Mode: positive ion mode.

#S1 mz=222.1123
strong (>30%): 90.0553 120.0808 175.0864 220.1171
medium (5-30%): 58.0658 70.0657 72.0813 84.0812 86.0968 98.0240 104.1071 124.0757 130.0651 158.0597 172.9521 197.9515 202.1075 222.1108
Best ion formula, uncertain: C12H16NO3+. This scan alone may not settle the call. RT = 33 s.
Fragment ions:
- m/z 222.1108 C12H16NO3+ (precursor)
- m/z 158.0597 C10H8NO+ loss of C2H8O2
- m/z 130.0651 C9H8N+ loss of C3H8O3
- m/z 124.0757 C7H10NO+ loss of C5H6O2
- m/z 120.0808 C8H10N+
- m/z 98.0240 C4H4NO2+
- m/z 90.0553 C3H8NO2+
- m/z 86.0968 C5H12N+
- m/z 84.0812 C5H10N+
- m/z 72.0813 C4H10N+
- m/z 70.0657 C4H8N+
- m/z 58.0658 C3H8N+

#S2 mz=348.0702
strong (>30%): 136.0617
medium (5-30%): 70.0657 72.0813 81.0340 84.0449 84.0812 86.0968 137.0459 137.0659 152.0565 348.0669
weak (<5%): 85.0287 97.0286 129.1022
Tentatively 3'-AMP, Nc1ncnc2c1ncn2C1OC(CO)C(OP(=O)(O)O)C1O or a related isomer (C10H14N5O7P, [M+H]+). RT = 33 s.
Fragment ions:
- m/z 137.0459 C5H5N4O+
- m/z 129.1022 C6H13N2O+
- m/z 97.0286 C5H5O2+
- m/z 86.0968 C5H12N+
- m/z 85.0287 C4H5O2+
- m/z 84.0812 C5H10N+
- m/z 84.0449 C4H6NO+
- m/z 81.0340 C5H5O+
- m/z 72.0813 C4H10N+
- m/z 70.0657 C4H8N+
Structure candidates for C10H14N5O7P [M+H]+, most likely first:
- 2'-Adenylic acid, Nc1ncnc2c1ncn2C1OC(CO)C(O)C1OP(=O)(O)O: 13%
- 3'-AMP, Nc1ncnc2c1ncn2C1OC(CO)C(OP(=O)(O)O)C1O: 10%
- Nc1ncnc2c1ncn2C1OC(CO)C2OP(O)(O)(O)OC21: 3%
- adenosine 5'-monophosphate, Nc1ncnc2c1ncn2C1OC(COP(=O)(O)O)C(O)C1O: 3%
- something else: 71%

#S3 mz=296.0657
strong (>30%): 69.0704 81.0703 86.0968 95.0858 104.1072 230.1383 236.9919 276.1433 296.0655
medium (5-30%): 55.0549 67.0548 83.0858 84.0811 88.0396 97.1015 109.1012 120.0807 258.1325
[M+K]+ of C8H20NO6P, probably Glycero-3-phosphocholine, C[N+](C)(C)CCOP(=O)([O-])OCC(O)CO. This ion alone may not settle the call. RT = 26 s.
Fragment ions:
- m/z 296.0655 C8H20KNO6P+ (precursor)
- m/z 236.9919 C5H11KO6P+ loss of C3H9N
- m/z 120.0807 C8H10N+
- m/z 109.1012 C8H13+
- m/z 104.1072 C5H14NO+ choline
- m/z 97.1015 C7H13+
- m/z 95.0858 C7H11+
- m/z 88.0396 C3H6NO2+
- m/z 86.0968 C5H12N+
- m/z 84.0811 C5H10N+
- m/z 83.0858 C6H11+
- m/z 81.0703 C6H9+
- m/z 69.0704 C5H9+
- m/z 67.0548 C5H7+
- m/z 55.0549 C4H7+

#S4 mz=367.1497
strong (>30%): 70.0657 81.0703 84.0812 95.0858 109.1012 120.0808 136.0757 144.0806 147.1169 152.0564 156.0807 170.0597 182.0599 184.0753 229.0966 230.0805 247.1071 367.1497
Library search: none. No confident formula. By mass alone: 156.0807 C11H10N+, 147.1169 C11H15+, 144.0806 C10H10N+, 120.0808 C8H10N+, 109.1012 C8H13+, 95.0858 C7H11+, 84.0812 C5H10N+, 81.0703 C6H9+, 70.0657 C4H8N+. Commonly read as 120.0808 (phenylalanine immonium), 84.0812 (lysine or pipecolate immonium), 70.0657 (proline immonium), though other structures fit. RT = 35 s

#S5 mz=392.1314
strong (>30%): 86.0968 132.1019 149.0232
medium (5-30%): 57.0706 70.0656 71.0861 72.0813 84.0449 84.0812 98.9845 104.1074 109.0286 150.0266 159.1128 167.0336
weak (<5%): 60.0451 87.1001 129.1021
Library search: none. No confident formula. By mass alone: 109.0286 C6H5O2+, 104.1074 C5H14NO+, 86.0968 C5H12N+, 84.0812 C5H10N+, 84.0449 C4H6NO+, 72.0813 C4H10N+, 71.0861 C5H11+, 70.0656 C4H8N+, 57.0706 C4H9+. Commonly read as 86.0968 (leucine or isoleucine immonium), though other structures fit. RT = 30 s

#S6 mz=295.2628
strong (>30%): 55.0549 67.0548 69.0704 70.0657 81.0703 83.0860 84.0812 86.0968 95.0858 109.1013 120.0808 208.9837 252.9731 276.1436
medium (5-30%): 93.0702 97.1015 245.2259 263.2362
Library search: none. No confident formula. By mass alone: 109.1013 C8H13+, 97.1015 C7H13+, 95.0858 C7H11+, 93.0702 C7H9+, 86.0968 C5H12N+, 84.0812 C5H10N+, 83.0860 C6H11+, 81.0703 C6H9+, 70.0657 C4H8N+, 69.0704 C5H9+, 67.0548 C5H7+, 55.0549 C4H7+. Commonly read as 86.0968 (leucine or isoleucine immonium), 84.0812 (lysine or pipecolate immonium), 70.0657 (proline immonium), though other structures fit. RT = 34 s

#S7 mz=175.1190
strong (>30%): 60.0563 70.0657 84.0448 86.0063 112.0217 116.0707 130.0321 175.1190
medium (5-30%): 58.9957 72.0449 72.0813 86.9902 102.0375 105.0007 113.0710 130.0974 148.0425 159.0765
Tentatively Arginine, NC(N)=NCCCC(N)C(=O)O (C6H14N4O2, [M+H]+). RT = 26 s.
Fragment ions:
- m/z 175.1190 C6H15N4O2+ (precursor)
- m/z 130.0974 C5H12N3O+ loss of CH3NO
- m/z 116.0707 C5H10NO2+ loss of CH5N3
- m/z 113.0710 C5H9N2O+ loss of CH6N2O
- m/z 84.0448 C4H6NO+ loss of C2H9N3O
- m/z 72.0813 C4H10N+
- m/z 72.0449 C3H6NO+
- m/z 70.0657 C4H8N+
Structure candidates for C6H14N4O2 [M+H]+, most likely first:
- Arginine, NC(N)=NCCCC(N)C(=O)O: 52%
- something else: 48%

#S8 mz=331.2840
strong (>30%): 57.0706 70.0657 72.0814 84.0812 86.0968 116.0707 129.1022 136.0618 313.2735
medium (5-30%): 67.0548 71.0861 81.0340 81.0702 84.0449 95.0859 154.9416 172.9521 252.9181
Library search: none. No confident formula. Mass differences fit H2O to 313.2735. By mass alone: 116.0707 C5H10NO2+, 95.0859 C7H11+, 86.0968 C5H12N+, 84.0812 C5H10N+, 84.0449 C4H6NO+, 81.0702 C6H9+, 81.0340 C5H5O+, 72.0814 C4H10N+, 71.0861 C5H11+, 70.0657 C4H8N+, 67.0548 C5H7+, 57.0706 C4H9+. Commonly read as 86.0968 (leucine or isoleucine immonium), 84.0812 (lysine or pipecolate immonium), 84.0449 (glutamate or glutamine fragment), though other structures fit. RT = 32 s

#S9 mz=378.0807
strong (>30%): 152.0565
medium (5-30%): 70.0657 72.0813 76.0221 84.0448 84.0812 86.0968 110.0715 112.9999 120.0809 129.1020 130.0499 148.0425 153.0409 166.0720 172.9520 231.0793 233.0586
Best ion formula, uncertain: C11H17N5O8P+. RT = 35 s.
Fragment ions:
- m/z 153.0409 C5H5N4O2+
- m/z 130.0499 C5H8NO3+
- m/z 129.1020 C6H13N2O+
- m/z 120.0809 C8H10N+
- m/z 112.9999 CH6O4P+
- m/z 110.0715 C5H8N3+
- m/z 86.0968 C5H12N+
- m/z 84.0812 C5H10N+
- m/z 84.0448 C4H6NO+
- m/z 72.0813 C4H10N+
- m/z 70.0657 C4H8N+
Structure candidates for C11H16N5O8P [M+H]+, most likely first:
- COP(=O)(O)OCC1OC(n2cnc3c(=O)[nH]c(N)nc32)C(O)C1O: 8%
- COP(=O)(O)OC1C(CO)OC(n2cnc3c(=O)[nH]c(N)nc32)C1O: 4%
- something else: 88%

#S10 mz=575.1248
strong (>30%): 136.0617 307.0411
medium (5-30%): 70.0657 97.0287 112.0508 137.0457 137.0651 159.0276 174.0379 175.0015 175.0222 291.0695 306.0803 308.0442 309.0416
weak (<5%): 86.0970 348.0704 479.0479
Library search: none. Formula candidates: C16H29N6O13P2+ (score 0.31, explains 100%). By mass alone: 112.0508 C4H6N3O+, 97.0287 C5H5O2+, 70.0657 C4H8N+. RT = 28 s

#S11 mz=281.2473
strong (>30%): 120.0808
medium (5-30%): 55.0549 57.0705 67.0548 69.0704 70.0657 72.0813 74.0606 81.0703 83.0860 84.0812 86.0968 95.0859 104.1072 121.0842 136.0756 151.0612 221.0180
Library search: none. No confident formula. By mass alone: 95.0859 C7H11+, 83.0860 C6H11+, 81.0703 C6H9+, 74.0606 C3H8NO+, 72.0813 C4H10N+, 70.0657 C4H8N+, 69.0704 C5H9+, 67.0548 C5H7+, 57.0705 C4H9+, 55.0549 C4H7+. RT = 36 s

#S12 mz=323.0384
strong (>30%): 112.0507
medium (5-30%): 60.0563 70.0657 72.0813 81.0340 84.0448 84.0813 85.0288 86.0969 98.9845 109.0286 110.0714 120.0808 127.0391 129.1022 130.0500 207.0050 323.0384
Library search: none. Formula candidates: C8H12N4O8P+ (score 0.44, explains 90%). By mass alone: 130.0500 C5H8NO3+, 120.0808 C8H10N+, 112.0507 C4H6N3O+, 110.0714 C5H8N3+, 109.0286 C6H5O2+, 86.0969 C5H12N+, 85.0288 C4H5O2+, 84.0813 C5H10N+, 84.0448 C4H6NO+, 81.0340 C5H5O+, 72.0813 C4H10N+, 70.0657 C4H8N+. Commonly read as 86.0969 (leucine or isoleucine immonium), 84.0813 (lysine or pipecolate immonium), 84.0448 (glutamate or glutamine fragment), though other structures fit. RT = 30 s

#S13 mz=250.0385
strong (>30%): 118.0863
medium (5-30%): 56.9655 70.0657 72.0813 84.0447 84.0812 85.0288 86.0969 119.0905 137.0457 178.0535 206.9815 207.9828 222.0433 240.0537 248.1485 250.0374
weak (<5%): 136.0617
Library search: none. Formula candidates: C8H12NO6S+ (score 0.29, explains 59%). Mass differences fit CO to 222.0433. By mass alone: 85.0288 C4H5O2+, 84.0812 C5H10N+, 84.0447 C4H6NO+, 72.0813 C4H10N+, 70.0657 C4H8N+. RT = 37 s

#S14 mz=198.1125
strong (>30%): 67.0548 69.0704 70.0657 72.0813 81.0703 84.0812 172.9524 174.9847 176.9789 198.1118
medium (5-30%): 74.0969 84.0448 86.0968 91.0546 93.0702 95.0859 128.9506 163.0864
Ion formula C10H16NO3+; adduct and structure open. RT = 35 s.
Fragment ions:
- m/z 198.1118 C10H16NO3+ (precursor)
- m/z 95.0859 C7H11+
- m/z 93.0702 C7H9+
- m/z 91.0546 C7H7+
- m/z 86.0968 C5H12N+
- m/z 84.0812 C5H10N+
- m/z 84.0448 C4H6NO+
- m/z 81.0703 C6H9+
- m/z 74.0969 C4H12N+
- m/z 72.0813 C4H10N+
- m/z 70.0657 C4H8N+
- m/z 69.0704 C5H9+
- m/z 67.0548 C5H7+
Structure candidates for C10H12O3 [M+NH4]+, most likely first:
- Coniferyl alcohol, COc1cc(C=CCO)ccc1O: 11%
- something else: 89%

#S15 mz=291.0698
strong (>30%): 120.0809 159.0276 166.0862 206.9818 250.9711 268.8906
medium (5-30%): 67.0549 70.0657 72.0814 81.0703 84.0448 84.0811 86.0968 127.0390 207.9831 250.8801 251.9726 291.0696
Tentatively Inosine, O=c1nc[nH]c2c1ncn2C1OC(CO)C(O)C1O or a related isomer (C10H12N4O5, [M+Na]+). This scan alone may not settle the call. RT = 38 s.
Fragment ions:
- m/z 291.0696 C10H12N4NaO5+ (precursor)
- m/z 166.0862 C9H12NO2+
- m/z 159.0276 C5H4N4NaO+
- m/z 127.0390 C6H7O3+
- m/z 120.0809 C8H10N+
- m/z 84.0811 C5H10N+
- m/z 84.0448 C4H6NO+
- m/z 81.0703 C6H9+
- m/z 72.0814 C4H10N+
- m/z 70.0657 C4H8N+
- m/z 67.0549 C5H7+
Structure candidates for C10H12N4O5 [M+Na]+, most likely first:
- Inosine, O=c1nc[nH]c2c1ncn2C1OC(CO)C(O)C1O: 47%
- O=C1N=CN=C2C1C=NN2C1OC(CO)C(O)C1O: 3%
- something else: 50%

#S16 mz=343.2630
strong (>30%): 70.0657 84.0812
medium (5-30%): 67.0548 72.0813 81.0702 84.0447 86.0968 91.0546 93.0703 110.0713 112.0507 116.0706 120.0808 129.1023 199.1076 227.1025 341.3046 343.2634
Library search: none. No confident formula. By mass alone: 120.0808 C8H10N+, 116.0706 C5H10NO2+, 112.0507 C4H6N3O+, 110.0713 C5H8N3+, 93.0703 C7H9+, 91.0546 C7H7+, 86.0968 C5H12N+, 84.0812 C5H10N+, 84.0447 C4H6NO+, 81.0702 C6H9+, 72.0813 C4H10N+, 70.0657 C4H8N+, 67.0548 C5H7+. Commonly read as 110.0713 (histidine immonium), 86.0968 (leucine or isoleucine immonium), 84.0812 (lysine or pipecolate immonium), though other structures fit. RT = 33 s

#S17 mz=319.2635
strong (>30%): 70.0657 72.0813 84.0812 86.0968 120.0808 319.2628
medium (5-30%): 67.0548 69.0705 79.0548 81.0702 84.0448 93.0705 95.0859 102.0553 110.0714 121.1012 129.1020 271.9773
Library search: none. No confident formula. By mass alone: 121.1012 C9H13+, 110.0714 C5H8N3+, 102.0553 C4H8NO2+, 95.0859 C7H11+, 93.0705 C7H9+, 86.0968 C5H12N+, 84.0812 C5H10N+, 84.0448 C4H6NO+, 81.0702 C6H9+, 79.0548 C6H7+, 72.0813 C4H10N+, 70.0657 C4H8N+, 69.0705 C5H9+, 67.0548 C5H7+. Commonly read as 110.0714 (histidine immonium), 86.0968 (leucine or isoleucine immonium), 84.0812 (lysine or pipecolate immonium), though other structures fit. RT = 38 s

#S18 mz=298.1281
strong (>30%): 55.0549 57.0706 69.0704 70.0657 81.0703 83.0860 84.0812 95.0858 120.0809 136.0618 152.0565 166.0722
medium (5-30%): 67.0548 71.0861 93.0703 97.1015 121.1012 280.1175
Likely formula C14H19NO6 ([M+H]+, ion C14H20NO6+). This scan alone may not settle the call. RT = 35 s.
Fragment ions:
- m/z 280.1175 C14H18NO5+ loss of H2O
- m/z 166.0722 C5H12NO5+
- m/z 152.0565 C4H10NO5+
- m/z 121.1012 C9H13+
- m/z 120.0809 C8H10N+
- m/z 97.1015 C7H13+
- m/z 95.0858 C7H11+
- m/z 93.0703 C7H9+
- m/z 84.0812 C5H10N+
- m/z 83.0860 C6H11+
- m/z 81.0703 C6H9+
- m/z 71.0861 C5H11+
- m/z 70.0657 C4H8N+
- m/z 69.0704 C5H9+
- m/z 67.0548 C5H7+
- m/z 57.0706 C4H9+
- m/z 55.0549 C4H7+
Structure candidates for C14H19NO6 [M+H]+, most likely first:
- O=C(O)C(Cc1ccccc1)NCC(=O)C(O)C(O)CO: 16%
- O=C(O)C(Cc1ccccc1)NCC1(O)OCC(O)C1O: 12%
- something else: 72%

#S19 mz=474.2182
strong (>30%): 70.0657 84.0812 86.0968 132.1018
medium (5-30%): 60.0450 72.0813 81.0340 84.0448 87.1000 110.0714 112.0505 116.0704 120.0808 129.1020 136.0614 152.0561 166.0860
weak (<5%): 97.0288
Best ion formula, uncertain: C18H36NO13+. This ion alone may not settle the call. RT = 33 s.
Fragment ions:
- m/z 166.0860 C9H12NO2+
- m/z 152.0561 C4H10NO5+
- m/z 136.0614 C4H10NO4+
- m/z 132.1018 C6H14NO2+
- m/z 120.0808 C8H10N+
- m/z 116.0704 C5H10NO2+
- m/z 97.0288 C5H5O2+
- m/z 86.0968 C5H12N+
- m/z 84.0812 C5H10N+
- m/z 84.0448 C4H6NO+
- m/z 81.0340 C5H5O+
- m/z 72.0813 C4H10N+
- m/z 70.0657 C4H8N+
- m/z 60.0450 C2H6NO+

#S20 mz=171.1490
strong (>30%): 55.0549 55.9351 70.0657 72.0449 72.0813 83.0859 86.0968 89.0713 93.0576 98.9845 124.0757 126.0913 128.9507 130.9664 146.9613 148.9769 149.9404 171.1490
Best ion formula, uncertain: C9H19N2O+. RT = 36 s

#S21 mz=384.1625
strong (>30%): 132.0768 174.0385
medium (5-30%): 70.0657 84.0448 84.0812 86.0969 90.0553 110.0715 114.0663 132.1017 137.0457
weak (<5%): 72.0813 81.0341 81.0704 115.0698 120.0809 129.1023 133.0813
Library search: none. No confident formula. By mass alone: 114.0663 C4H8N3O+, 110.0715 C5H8N3+, 90.0553 C3H8NO2+, 86.0969 C5H12N+, 84.0812 C5H10N+, 84.0448 C4H6NO+, 70.0657 C4H8N+. Commonly read as 110.0715 (histidine immonium), 70.0657 (proline immonium), though other structures fit. RT = 31 s

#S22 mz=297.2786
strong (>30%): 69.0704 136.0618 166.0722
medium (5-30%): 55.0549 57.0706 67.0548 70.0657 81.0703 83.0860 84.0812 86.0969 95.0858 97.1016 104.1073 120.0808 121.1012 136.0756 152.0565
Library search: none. No confident formula. By mass alone: 97.1016 C7H13+, 95.0858 C7H11+, 86.0969 C5H12N+, 84.0812 C5H10N+, 83.0860 C6H11+, 81.0703 C6H9+, 70.0657 C4H8N+, 69.0704 C5H9+, 67.0548 C5H7+, 57.0706 C4H9+, 55.0549 C4H7+. Commonly read as 86.0969 (leucine or isoleucine immonium), 84.0812 (lysine or pipecolate immonium), 70.0657 (proline immonium), though other structures fit. RT = 30 s

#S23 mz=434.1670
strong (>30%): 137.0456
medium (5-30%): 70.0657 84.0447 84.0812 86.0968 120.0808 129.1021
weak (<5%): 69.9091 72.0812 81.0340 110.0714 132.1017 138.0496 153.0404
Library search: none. No confident formula. By mass alone: 120.0808 C8H10N+, 86.0968 C5H12N+, 84.0812 C5H10N+, 84.0447 C4H6NO+, 70.0657 C4H8N+. RT = 30 s

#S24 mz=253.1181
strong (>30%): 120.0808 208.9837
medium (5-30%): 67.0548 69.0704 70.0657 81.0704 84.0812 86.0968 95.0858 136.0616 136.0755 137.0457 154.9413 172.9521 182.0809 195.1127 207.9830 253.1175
Best ion formula, uncertain: C12H17N2O4+. RT = 34 s.
Fragment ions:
- m/z 253.1175 C12H17N2O4+ (precursor)
- m/z 195.1127 C10H15N2O2+ loss of C2H2O2
- m/z 182.0809 C9H12NO3+ loss of C3H5NO
- m/z 136.0755 C8H10NO+
- m/z 136.0616 C4H10NO4+
- m/z 120.0808 C8H10N+
- m/z 95.0858 C7H11+
- m/z 86.0968 C5H12N+
- m/z 84.0812 C5H10N+
- m/z 81.0704 C6H9+
- m/z 70.0657 C4H8N+
- m/z 69.0704 C5H9+
- m/z 67.0548 C5H7+

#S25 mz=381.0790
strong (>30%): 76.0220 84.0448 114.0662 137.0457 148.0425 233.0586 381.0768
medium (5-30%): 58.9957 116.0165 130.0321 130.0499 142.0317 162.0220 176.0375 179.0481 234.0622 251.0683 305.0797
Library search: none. Formula candidates: C14H17N6O3S2+ (score 0.11, explains 96%). By mass alone: 130.0499 C5H8NO3+, 114.0662 C4H8N3O+, 84.0448 C4H6NO+. Commonly read as 84.0448 (glutamate or glutamine fragment), though other structures fit. RT = 26 s

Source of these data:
Organism: Mus musculus
Acquired on: Q Exactive Plus
Preparation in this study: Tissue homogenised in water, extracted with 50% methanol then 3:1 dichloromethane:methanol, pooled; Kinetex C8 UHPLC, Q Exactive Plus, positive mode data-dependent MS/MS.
Strain: C3H/HeJ
Material: oesophagus
Health: acute Chagas disease
Method: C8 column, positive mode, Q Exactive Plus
Time: 17 days after infection
Treatment: infected, vehicle (water)
Data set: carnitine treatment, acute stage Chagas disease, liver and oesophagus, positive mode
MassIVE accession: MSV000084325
